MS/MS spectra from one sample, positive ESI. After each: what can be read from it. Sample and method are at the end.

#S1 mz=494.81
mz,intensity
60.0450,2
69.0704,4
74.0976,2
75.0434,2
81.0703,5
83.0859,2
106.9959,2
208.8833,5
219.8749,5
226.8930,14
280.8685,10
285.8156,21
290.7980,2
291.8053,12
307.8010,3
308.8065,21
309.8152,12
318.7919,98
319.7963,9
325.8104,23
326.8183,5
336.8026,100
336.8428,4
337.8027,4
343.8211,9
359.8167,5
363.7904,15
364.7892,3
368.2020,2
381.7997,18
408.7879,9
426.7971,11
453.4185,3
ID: Reads as inorganic or metal-containing ion. Estimated probability 0.80. Retention time: 10.6 min.

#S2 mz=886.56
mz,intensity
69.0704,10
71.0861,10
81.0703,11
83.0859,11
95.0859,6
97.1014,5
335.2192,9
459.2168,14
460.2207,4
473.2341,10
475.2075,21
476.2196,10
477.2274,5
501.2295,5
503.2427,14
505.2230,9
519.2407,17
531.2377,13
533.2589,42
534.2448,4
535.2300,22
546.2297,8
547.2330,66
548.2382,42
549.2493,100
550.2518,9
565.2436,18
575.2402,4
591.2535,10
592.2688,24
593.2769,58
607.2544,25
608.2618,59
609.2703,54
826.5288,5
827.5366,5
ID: Ion formula probably C55H73N4O6+. What was isolated is the M+1 isotope of that ion. Estimated probability 0.67. Retention time: 10.7 min.

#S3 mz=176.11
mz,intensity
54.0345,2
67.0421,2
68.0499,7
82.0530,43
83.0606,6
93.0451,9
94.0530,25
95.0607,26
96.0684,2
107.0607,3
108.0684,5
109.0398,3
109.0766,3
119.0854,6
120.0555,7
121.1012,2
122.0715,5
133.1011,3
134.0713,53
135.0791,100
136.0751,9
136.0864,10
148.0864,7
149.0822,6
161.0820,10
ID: No annotation. Retention time: 10.7 min.

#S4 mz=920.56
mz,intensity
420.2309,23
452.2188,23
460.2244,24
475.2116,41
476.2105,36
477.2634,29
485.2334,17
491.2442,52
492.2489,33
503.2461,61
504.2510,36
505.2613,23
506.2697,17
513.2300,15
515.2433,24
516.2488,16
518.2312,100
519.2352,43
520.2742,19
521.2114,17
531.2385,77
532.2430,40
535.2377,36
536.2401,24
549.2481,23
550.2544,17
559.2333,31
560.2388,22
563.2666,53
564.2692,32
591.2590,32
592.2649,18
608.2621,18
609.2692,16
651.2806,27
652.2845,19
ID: Likely formula C55H74N4O8 ([M+H]+, ion C55H75N4O8+). What was isolated is the M+1 isotope of that ion. Estimated probability 0.73. Retention time: 10.7 min.

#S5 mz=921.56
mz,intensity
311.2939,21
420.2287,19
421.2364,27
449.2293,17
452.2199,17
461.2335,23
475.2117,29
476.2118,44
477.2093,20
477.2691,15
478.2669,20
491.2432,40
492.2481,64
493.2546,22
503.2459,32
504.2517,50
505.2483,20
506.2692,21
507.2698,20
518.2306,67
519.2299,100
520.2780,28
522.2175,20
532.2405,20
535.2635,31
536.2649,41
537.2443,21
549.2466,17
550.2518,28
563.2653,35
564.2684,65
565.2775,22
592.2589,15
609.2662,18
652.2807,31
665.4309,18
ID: Ion formula probably C55H75N4O8+. What was isolated is the M+2 isotope of that ion. Estimated probability 0.63. Retention time: 10.6 min.

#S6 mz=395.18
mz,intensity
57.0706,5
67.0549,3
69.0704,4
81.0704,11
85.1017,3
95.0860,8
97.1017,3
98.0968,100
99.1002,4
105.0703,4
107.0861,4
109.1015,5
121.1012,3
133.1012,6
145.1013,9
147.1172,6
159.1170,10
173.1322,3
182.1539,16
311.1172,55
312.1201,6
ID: Small ions: 159.1170 C12H15+, 145.1013 C11H13+, 109.1015 C8H13+, 98.0968 C6H12N+, 95.0860 C7H11+, 81.0704 C6H9+, 57.0706 C4H9+. Retention time: 10.5 min.

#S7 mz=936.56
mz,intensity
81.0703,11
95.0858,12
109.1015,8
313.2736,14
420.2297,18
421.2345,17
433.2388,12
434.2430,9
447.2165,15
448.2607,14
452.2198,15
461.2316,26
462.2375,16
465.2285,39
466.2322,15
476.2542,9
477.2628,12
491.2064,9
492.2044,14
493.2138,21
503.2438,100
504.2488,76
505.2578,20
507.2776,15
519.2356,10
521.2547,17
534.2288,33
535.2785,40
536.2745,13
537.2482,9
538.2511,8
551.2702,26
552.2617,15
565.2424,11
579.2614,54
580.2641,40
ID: Small ions: 109.1015 C8H13+, 95.0858 C7H11+, 81.0703 C6H9+. Retention time: 10.5 min.

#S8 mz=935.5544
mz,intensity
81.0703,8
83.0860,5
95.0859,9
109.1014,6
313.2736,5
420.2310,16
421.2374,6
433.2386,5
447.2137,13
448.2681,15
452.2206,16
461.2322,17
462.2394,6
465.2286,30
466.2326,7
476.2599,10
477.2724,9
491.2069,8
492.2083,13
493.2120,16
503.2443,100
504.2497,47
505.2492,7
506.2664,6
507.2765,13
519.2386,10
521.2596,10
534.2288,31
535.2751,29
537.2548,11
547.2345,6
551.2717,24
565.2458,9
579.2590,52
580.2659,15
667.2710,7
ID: Small ions: 109.1014 C8H13+, 95.0859 C7H11+, 83.0860 C6H11+, 81.0703 C6H9+. Retention time: 10.5 min.

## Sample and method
Species: Euphorbiaceae
Instrument: Q-Exactive Plus
Preparation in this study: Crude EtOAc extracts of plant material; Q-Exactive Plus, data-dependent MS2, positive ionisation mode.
Extract: ethyl acetate
Method: Q-Exactive Plus, ddMS2, positive mode
Material: plant crude extract
Setting: New Caledonia
Study: New Caledonian Euphorbiaceae part1
